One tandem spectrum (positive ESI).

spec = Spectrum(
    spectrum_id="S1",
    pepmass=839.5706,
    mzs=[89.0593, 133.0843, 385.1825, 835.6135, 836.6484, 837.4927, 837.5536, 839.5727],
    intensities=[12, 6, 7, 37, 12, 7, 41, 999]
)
Tentative composition C41H84NaO15+. This ion alone may not settle the call. Elutes at 386 s.

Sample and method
Species: Homo sapiens
MS platform: maXis
Study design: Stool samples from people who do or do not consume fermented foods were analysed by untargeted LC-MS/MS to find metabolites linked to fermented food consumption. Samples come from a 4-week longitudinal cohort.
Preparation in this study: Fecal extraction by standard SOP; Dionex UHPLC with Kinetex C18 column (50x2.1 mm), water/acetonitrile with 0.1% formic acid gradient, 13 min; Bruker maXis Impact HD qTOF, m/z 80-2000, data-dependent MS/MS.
Material: feces
Dataset: Danone fermentation study
Repository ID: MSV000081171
